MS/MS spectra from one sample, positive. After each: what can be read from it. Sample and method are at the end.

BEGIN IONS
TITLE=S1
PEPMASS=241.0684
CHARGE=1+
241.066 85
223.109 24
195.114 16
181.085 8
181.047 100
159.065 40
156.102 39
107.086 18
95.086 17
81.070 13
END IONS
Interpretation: Fragments with one fitting formula: 159.065 C7H11O4+, 81.070 C6H9+. Observed at 1.0 min.

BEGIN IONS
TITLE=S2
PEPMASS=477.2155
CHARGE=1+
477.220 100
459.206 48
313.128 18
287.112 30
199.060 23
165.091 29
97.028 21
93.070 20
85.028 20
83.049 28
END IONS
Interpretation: Fragments with one fitting formula: 165.091 C10H13O2+, 97.028 C5H5O2+, 93.070 C7H9+, 85.028 C4H5O2+, 83.049 C5H7O+. Observed at 1.0 min.

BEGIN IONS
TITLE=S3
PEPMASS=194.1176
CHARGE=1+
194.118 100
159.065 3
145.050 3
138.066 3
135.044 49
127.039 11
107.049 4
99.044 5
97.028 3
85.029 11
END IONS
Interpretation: Fragments with one fitting formula: 138.066 C6H8N3O+, 107.049 C7H7O+, 99.044 C5H7O2+, 97.028 C5H5O2+, 85.029 C4H5O2+. Observed at 1.0 min.

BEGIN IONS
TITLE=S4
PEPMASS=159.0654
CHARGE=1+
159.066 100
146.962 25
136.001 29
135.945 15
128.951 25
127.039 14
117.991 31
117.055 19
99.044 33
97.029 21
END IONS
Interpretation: Fragments with one fitting formula: 127.039 C6H7O3+, 117.055 C5H9O3+, 99.044 C5H7O2+, 97.029 C5H5O2+. Observed at 1.0 min.

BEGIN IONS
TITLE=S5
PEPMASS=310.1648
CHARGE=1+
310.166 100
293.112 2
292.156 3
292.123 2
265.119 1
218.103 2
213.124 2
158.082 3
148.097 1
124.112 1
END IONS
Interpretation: Fragments with one fitting formula: 158.082 C7H12NO3+, 148.097 C6H14NO3+, 124.112 C8H14N+. Observed at 1.0 min.

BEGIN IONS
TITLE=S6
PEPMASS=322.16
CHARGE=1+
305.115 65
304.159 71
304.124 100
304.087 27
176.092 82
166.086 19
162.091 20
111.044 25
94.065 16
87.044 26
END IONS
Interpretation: Fragments with one fitting formula: 111.044 C6H7O2+, 94.065 C6H8N+, 87.044 C4H7O2+. Observed at 1.1 min.

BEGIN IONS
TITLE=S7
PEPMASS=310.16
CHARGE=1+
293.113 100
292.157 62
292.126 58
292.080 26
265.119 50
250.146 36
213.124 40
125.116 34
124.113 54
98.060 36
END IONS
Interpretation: Fragments with one fitting formula: 124.113 C8H14N+, 98.060 C5H8NO+. Observed at 1.1 min.

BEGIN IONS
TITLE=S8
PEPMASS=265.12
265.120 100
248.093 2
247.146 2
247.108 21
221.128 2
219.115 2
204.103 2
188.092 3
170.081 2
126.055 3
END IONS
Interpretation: Fragments with one fitting formula: 170.081 C8H12NO3+, 126.055 C6H8NO2+. Observed at 1.2 min.

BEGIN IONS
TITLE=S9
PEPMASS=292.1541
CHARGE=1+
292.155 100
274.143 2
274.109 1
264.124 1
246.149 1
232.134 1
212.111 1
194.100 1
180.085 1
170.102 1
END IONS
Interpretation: No confident match or formula. Observed at 1.2 min.

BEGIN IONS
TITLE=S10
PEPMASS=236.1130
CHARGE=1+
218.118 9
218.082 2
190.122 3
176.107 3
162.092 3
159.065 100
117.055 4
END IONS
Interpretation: Fragments with one fitting formula: 159.065 C7H11O4+. Observed at 1.2 min.

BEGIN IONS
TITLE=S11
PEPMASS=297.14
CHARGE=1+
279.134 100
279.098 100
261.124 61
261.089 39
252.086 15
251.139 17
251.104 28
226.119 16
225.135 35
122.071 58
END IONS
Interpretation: Reads as calcium adduct ion (CaC9H27N3O3S+). Observed at 1.2 min.

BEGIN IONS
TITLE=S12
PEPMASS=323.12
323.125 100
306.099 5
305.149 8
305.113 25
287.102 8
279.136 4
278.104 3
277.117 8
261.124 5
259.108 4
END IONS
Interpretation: No annotation. Observed at 1.2 min.

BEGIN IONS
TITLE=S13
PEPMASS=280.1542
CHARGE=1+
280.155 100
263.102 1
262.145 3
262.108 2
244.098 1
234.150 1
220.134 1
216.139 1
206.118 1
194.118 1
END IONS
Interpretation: No confident match or formula. Observed at 1.3 min.

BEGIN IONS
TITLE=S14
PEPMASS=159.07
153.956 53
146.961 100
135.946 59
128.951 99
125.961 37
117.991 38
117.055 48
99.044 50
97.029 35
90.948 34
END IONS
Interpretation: Likely inorganic or metal-containing ion. A better scan would help confirm this. Observed at 1.3 min.

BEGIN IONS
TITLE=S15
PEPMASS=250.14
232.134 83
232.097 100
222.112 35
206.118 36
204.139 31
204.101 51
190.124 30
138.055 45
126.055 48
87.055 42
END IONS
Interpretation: Fragments with one fitting formula: 126.055 C6H8NO2+, 87.055 C3H7N2O+. Observed at 1.3 min.

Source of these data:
Source given for the study: environmental samples
Instrument: Q Exactive
Setting: coral reef, Moorea
Material: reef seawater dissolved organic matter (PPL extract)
Extract: solid-phase extraction (PPL)
Dataset: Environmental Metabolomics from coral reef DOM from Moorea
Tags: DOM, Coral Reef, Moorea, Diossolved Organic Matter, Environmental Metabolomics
